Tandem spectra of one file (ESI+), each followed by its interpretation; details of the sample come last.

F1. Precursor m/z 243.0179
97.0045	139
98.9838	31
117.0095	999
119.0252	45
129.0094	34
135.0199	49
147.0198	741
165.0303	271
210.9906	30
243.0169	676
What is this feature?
Likely calcium adduct ion: CaC11H9NO3+. Retention 12.5 min.

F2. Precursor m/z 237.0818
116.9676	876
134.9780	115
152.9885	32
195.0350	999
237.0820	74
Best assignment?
Likely calcium adduct ion: CaC8H21O3S+. Retention 10.7 min.

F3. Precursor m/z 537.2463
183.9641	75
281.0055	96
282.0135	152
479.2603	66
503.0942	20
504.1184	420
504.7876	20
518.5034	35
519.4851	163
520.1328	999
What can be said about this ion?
Reads as siloxane background ion. A better scan would help confirm this. Retention 12.9 min.

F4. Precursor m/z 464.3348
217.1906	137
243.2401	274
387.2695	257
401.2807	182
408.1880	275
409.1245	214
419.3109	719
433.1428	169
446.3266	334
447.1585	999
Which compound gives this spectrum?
Ion formula probably C27H46NO5+. Much of the strong signal is not assigned to this ion. Retention 10.6 min.

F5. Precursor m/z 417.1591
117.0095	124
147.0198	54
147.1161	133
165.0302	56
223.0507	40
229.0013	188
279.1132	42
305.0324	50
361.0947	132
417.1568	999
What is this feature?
C19H31O6P2+; most likely C19H30O6P2 as [M+H]+. No structure assigned. Retention 12.4 min.
Peak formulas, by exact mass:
147.0198 C5H8O3P+
147.1161 C11H15+
223.0507 C11H12O3P+ (C8H19O3P lost)
229.0013 C5H11O6P2+ (C14H20 lost)
279.1132 C15H20O3P+ (C4H11O3P lost)
305.0324 C11H15O6P2+ (C8H16 lost)
361.0947 C15H23O6P2+ (C4H8 lost)
417.1568 C19H31O6P2+ (precursor)
Candidates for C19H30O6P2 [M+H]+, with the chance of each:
57% CC(C)(C)c1ccc(OP2OCC3(COP(O)OC3)CO2)c(C(C)(C)C)c1
43% something else

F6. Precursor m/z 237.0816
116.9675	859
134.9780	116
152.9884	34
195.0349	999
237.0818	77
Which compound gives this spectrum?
Likely calcium adduct ion: CaC8H21O3S+. Retention 13.2 min.

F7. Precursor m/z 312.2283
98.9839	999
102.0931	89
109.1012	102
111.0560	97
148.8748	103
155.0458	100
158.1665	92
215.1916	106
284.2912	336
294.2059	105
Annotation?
Ion formula probably C14H35NO4P+. A better scan would help confirm this. Retention 10.7 min.
Peak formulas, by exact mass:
98.9839 H4O4P+
109.1012 C8H13+
155.0458 C4H12O4P+ (C10H23N lost)

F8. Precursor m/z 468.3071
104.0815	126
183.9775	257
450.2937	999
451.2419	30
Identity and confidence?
Ion formula C22H47NO7P+; adduct and structure open. A better scan would help confirm this. Retention 11.2 min.

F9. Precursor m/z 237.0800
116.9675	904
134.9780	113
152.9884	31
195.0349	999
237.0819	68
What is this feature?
Likely calcium adduct ion: CaC8H21O3S+. Retention 8.7 min.

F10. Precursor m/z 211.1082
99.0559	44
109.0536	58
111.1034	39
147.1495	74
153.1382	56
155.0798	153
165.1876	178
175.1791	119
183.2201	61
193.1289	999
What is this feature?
Ion formula probably C8H20O4P+. A better scan would help confirm this. Much of the strong signal is not assigned to this ion. Retention 10.8 min.

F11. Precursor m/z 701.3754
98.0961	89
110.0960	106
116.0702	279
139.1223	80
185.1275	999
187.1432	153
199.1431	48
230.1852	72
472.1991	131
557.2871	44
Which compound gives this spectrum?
By mass alone: 139.1223 C8H15N2+, 116.0702 C5H10NO2+, 110.0960 C7H12N+, 98.0961 C6H12N+. Retention 12.6 min.

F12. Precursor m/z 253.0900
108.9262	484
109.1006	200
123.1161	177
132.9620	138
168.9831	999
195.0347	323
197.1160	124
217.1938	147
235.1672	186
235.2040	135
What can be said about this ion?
By mass alone: 123.1161 C9H15+, 109.1006 C8H13+. Retention 10.9 min.

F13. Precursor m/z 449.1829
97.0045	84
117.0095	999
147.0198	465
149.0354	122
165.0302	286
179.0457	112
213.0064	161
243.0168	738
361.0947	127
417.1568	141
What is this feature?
Ion formula probably C20H35O7P2+. Retention 11.9 min.
Peak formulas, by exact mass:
97.0045 CH6O3P+
147.0198 C5H8O3P+
149.0354 C5H10O3P+
165.0302 C5H10O4P+
179.0457 C6H12O4P+
213.0064 C5H11O5P2+
243.0168 C6H13O6P2+
361.0947 C15H23O6P2+ (C5H12O lost)
417.1568 C19H31O6P2+ (CH4O lost)

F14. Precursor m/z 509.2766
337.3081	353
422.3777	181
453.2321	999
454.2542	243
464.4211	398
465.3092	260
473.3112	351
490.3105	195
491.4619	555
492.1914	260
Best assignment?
Ion formula probably C29H43NaO4P+. This ion alone may not settle the call. Retention 10.5 min.

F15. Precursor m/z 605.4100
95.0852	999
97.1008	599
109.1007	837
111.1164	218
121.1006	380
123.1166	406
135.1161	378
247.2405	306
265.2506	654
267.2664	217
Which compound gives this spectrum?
By mass alone: 135.1161 C10H15+, 123.1166 C9H15+, 121.1006 C9H13+, 111.1164 C8H15+, 109.1007 C8H13+, 97.1008 C7H13+, 95.0852 C7H11+. Retention 9.5 min.

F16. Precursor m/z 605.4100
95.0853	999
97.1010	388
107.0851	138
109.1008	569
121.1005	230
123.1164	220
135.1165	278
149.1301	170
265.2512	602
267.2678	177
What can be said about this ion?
By mass alone: 135.1165 C10H15+, 123.1164 C9H15+, 121.1005 C9H13+, 109.1008 C8H13+, 107.0851 C8H11+, 97.1010 C7H13+, 95.0853 C7H11+. Formula candidates: C32H58N2NaO7+, score 0.13. Retention 8.4 min.

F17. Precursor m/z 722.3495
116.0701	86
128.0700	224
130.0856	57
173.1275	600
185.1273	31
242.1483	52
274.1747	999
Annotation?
By mass alone: 173.1275 C8H17N2O2+, 130.0856 C6H12NO2+, 128.0700 C6H10NO2+, 116.0701 C5H10NO2+. Retention 11.5 min.

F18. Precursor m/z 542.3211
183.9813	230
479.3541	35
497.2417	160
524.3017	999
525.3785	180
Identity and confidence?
Ion formula C28H49NO7P+; adduct and structure open. A better scan would help confirm this. Much of the strong signal is not assigned to this ion. Retention 10.8 min.

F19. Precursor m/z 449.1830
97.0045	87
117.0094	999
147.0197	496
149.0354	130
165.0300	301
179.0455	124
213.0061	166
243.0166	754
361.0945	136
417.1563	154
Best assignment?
Ion formula probably C20H35O7P2+. Retention 12.9 min.
Peak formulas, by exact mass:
97.0045 CH6O3P+
147.0197 C5H8O3P+
149.0354 C5H10O3P+
165.0300 C5H10O4P+
179.0455 C6H12O4P+
213.0061 C5H11O5P2+
243.0166 C6H13O6P2+
361.0945 C15H23O6P2+ (C5H12O lost)
417.1563 C19H31O6P2+ (CH4O lost)

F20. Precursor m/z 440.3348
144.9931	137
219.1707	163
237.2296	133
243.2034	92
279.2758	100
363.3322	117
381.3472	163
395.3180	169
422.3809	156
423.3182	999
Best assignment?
Ion formula probably C25H46NO5+. A better scan would help confirm this. Much of the strong signal is not assigned to this ion. Retention 10.1 min.

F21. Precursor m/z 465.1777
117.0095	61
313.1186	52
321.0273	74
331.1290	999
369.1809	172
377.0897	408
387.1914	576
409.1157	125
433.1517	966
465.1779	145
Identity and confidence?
Losses from the precursor: CH4O to 433.1517, C4H8 to 409.1157. Formula candidates: C20H35O8P2+, score 0.61. If right, neutral C20H34O8P2, [M+H]+. Assuming C20H35O8P2+: peaks explained: 433.1517 C19H31O7P2+, 409.1157 C16H27O8P2+, 377.0897 C15H23O7P2+, 369.1809 C19H30O5P+, 321.0273 C11H15O7P2+, 313.1186 C15H22O5P+. Retention 12.3 min.

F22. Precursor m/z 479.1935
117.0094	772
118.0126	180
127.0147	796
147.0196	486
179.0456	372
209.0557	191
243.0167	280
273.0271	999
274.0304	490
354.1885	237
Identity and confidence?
Ion formula probably C21H37O8P2+. A better scan would help confirm this. Retention 13.4 min.
Peak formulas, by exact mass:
127.0147 C2H8O4P+
147.0196 C5H8O3P+
179.0456 C6H12O4P+
209.0557 C7H14O5P+
243.0167 C6H13O6P2+
273.0271 C7H15O7P2+

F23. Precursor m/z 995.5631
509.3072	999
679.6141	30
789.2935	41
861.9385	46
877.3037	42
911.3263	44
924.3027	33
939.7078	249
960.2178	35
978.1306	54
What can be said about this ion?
C58H86NaO8P2+; most likely C29H43O4P as [2M+Na]+. No structure assigned. This ion alone may not settle the call. Retention 10.3 min.

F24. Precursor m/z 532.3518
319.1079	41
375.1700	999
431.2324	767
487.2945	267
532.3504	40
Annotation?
Losses from the precursor: C2H7N to 487.2945. Formula candidates: C31H51NO4P+, score 0.36. Retention 13.1 min.

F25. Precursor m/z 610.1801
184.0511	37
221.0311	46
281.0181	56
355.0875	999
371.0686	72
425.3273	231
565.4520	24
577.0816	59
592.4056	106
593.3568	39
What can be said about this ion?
Reads as siloxane background ion. A better scan would help confirm this. Retention 13.9 min.

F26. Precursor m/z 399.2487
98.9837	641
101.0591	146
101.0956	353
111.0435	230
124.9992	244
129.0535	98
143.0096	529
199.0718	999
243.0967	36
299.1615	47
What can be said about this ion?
[M+H]+ of C18H39O7P; probably Tri(butoxyethyl)phosphate, CCCCOCCOP(=O)(OCCOCCCC)OCCOCCCC or a near isomer. Likely class: Organic phosphoric acids and derivatives. Retention 8.9 min.
Peak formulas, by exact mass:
98.9837 H4O4P+
101.0591 C5H9O2+
101.0956 C6H13O+
111.0435 C6H7O2+
124.9992 C2H6O4P+
129.0535 C6H9O3+
143.0096 C2H8O5P+
199.0718 C6H16O5P+
299.1615 C12H28O6P+ (C6H12O lost)
Candidates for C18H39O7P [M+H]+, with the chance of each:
44% Tri(butoxyethyl)phosphate, CCCCOCCOP(=O)(OCCOCCCC)OCCOCCCC
56% something else

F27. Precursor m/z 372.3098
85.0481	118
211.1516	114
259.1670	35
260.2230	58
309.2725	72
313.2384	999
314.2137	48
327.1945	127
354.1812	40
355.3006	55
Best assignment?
Ion formula probably C21H42NO4+. A better scan would help confirm this. Retention 11.2 min.

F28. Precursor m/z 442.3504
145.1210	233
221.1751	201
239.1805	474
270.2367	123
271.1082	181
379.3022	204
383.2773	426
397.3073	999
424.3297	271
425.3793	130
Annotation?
Losses from the precursor: C3H9N to 383.2773. Retention 13.6 min.

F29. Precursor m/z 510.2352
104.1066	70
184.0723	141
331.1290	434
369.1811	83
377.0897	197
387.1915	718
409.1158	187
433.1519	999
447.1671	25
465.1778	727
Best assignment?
Losses from the precursor: C2H7N to 465.1778. By mass alone: 104.1066 C5H14NO+. Formula candidates: C31H32N3O4+, score 0.42. Retention 12.7 min.

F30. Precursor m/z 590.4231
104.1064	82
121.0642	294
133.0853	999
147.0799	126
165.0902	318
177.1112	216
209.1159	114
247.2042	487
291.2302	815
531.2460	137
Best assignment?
Tentatively CCCCCCCCCc1ccc(OCCOCCOCCOCCOCCOCCOCCOCCO)cc1 or a related isomer (C31H56O9, [M+NH4]+). Likely class: Phenol ethers. Retention 13.5 min.
Peak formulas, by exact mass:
121.0642 C8H9O+
147.0799 C10H11O+
165.0902 C10H13O2+
209.1159 C12H17O3+
247.2042 C17H27O+
291.2302 C19H31O2+
Candidates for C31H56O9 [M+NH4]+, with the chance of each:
23% CCCCCCCCCc1ccc(OCCOCCOCCOCCOCCOCCOCCOCCO)cc1
8% CCCCCCC(C)(C)c1ccc(OCCOCCOCCOCCOCCOCCOCCOCCO)cc1
4% CCCCC(CCCC)c1ccc(OCCOCCOCCOCCOCCOCCOCCOCCO)cc1
4% CCC(C)CCC(CC)c1ccc(OCCOCCOCCOCCOCCOCCOCCOCCO)cc1
61% something else

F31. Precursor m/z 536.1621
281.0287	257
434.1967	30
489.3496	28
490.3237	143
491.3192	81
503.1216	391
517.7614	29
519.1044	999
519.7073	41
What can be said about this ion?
Reads as siloxane background ion. A better scan would help confirm this. Retention 10.4 min.

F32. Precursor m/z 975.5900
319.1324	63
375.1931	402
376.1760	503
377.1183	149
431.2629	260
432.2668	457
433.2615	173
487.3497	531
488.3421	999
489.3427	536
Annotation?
Ion formula probably C58H87O8P2+. The selected precursor is its M+2 isotope peak. Retention 11.9 min.

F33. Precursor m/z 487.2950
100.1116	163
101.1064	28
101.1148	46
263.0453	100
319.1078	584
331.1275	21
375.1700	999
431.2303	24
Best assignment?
C29H44O4P+; most likely C29H43O4P as [M+H]+. No structure assigned. Retention 8.2 min.
Peak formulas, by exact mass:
263.0453 C13H12O4P+
319.1078 C17H20O4P+ (C12H24 lost)
375.1700 C21H28O4P+ (C8H16 lost)
Candidates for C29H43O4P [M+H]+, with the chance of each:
31% CC(C)(C)c1cc2c(c(C(C)(C)C)c1)OP(=O)(O)Oc1c(cc(C(C)(C)C)cc1C(C)(C)C)C2
69% something else

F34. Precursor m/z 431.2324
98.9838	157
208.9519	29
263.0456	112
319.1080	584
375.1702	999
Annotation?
Losses from the precursor: C4H8 to 375.1702. Formula candidates: C25H36O4P+, score 0.15. Retention 10.3 min.

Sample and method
Organism or sample type: Mus musculus
Mass spectrometer: LTQ Orbitrap Velos
Time: 2 days
Material: lung
Method: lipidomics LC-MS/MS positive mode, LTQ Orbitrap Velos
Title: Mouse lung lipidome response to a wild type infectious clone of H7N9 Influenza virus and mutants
